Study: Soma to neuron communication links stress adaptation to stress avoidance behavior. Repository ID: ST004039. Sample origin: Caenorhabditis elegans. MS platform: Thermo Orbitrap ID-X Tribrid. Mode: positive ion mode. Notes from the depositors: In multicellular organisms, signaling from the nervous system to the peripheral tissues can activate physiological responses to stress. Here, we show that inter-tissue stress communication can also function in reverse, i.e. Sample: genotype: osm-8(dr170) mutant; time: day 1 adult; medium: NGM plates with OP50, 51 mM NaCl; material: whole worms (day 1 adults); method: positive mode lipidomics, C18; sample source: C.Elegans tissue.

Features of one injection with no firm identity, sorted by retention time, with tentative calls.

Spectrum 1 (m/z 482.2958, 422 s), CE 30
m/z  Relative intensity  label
70.9469  285
89.0595  999  C4H9O2+
133.0856  770  C6H13O3+
283.1740  392  C12H27O7+ (C10H17NO3 lost)
434.1103  324
Result: The ion is C22H44NO10+. A better scan would help confirm this. The spectrum may be mixed.

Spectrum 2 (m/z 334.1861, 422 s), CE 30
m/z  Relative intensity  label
50.0284  377
57.0337  392  C3H5O+
97.0648  999  C6H9O+
101.0592  490  C5H9O2+
109.0652  370  C7H9O+
113.0589  553  C6H9O2+
115.0749  509  C6H11O2+
Result: C15H28NO7+; most likely C15H24O7 as [M+NH4]+. No structure assigned.

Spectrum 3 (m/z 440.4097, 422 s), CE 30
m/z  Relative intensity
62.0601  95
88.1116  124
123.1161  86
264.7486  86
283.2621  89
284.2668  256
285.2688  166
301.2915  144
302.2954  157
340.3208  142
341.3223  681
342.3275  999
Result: Tentative composition C27H54NO3+.

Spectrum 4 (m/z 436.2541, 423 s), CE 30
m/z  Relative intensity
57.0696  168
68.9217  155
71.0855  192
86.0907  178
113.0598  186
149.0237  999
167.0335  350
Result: By mass alone: 113.0598 C6H9O2+, 71.0855 C5H11+, 57.0696 C4H9+. No formula scored well. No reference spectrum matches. The spectrum may be mixed.

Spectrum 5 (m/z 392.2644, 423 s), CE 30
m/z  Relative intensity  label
57.0698  111  C4H9+
71.0853  139  C5H11+
72.0890  52
88.1119  137  C5H14N+
97.0647  84  C6H9O+
99.0443  70  C5H7O2+
113.0598  61  C6H9O2+
125.0608  54
149.0231  999  C8H5O3+
150.0264  472
167.0339  161  C8H7O4+
Result: Tentative composition C19H38NO7+. Another ion of the same compound would help confirm this. The spectrum may be mixed.

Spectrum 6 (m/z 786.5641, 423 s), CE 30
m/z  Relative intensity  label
86.0965  39
146.9812  59
184.0731  999  C5H15NO4P+
603.4376  122  C33H64O7P+ (C10H17NO2 lost)
604.4398  34
727.4276  27
Result: Tentative composition C43H81NO9P+.

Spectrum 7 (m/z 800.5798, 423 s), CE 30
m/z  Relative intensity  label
83.9524  23
86.0965  40  C5H12N+
146.9825  29
184.0519  35
184.0732  999  C5H15NO4P+
185.0764  36
368.8407  22
613.3229  25
617.4581  34
795.0093  26
800.5848  39  C44H83NO9P+ precursor
Result: Tentative composition C44H83NO9P+.

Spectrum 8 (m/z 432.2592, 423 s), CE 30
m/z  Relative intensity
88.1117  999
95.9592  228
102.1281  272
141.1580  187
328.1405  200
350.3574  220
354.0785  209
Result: By mass alone: 88.1117 C5H14N+. No formula scored well. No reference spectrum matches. The spectrum may be mixed.

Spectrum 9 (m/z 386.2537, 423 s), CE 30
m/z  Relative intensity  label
88.1117  999  C5H14N+
89.9578  262
93.1100  225
97.0648  302  C6H9O+
102.1280  412  C6H16N+
Result: Tentative composition C20H36NO6+.

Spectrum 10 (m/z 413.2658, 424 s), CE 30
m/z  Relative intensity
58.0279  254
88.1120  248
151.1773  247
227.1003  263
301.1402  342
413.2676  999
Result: Tentative composition C24H38NaO4+. A better scan would help confirm this.

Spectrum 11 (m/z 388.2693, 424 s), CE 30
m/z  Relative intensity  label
59.0605  179
80.0749  171
88.1116  999  C5H14N+
92.9073  167
97.0647  170  C6H9O+
Result: Tentative composition C20H38NO6+. A better scan would help confirm this. The spectrum may be mixed.

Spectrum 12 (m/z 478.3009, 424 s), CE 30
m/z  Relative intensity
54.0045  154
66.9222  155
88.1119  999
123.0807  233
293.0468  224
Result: By mass alone: 88.1119 C5H14N+. Ranked ion formulas (unconfirmed): C23H44NO9+, score 0.09. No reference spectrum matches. The spectrum may be mixed.

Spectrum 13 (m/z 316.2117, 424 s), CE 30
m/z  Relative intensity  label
67.9911  471
84.0922  407
88.1118  449  C5H14N+
102.0909  506  C5H12NO+
202.8857  475
216.1230  466  C10H18NO4+ (C6H12O lost)
316.2131  999  C16H30NO5+ precursor
Result: Tentative composition C16H30NO5+. The spectrum may be mixed.

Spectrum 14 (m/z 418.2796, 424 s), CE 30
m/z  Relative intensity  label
74.0962  586  C4H12N+
88.1121  999  C5H14N+
137.1402  592
169.0860  598  C9H13O3+
Result: Tentative composition C21H40NO7+. A better scan would help confirm this. The spectrum may be mixed.

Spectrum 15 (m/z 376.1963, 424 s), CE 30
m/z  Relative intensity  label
88.1121  999
97.0652  505  C6H9O+
99.0441  404  C5H7O2+
101.0594  374  C5H9O2+
120.9301  298
238.0305  275
329.8742  294
Result: Tentative composition C17H30NO8+. A better scan would help confirm this. The spectrum may be mixed.
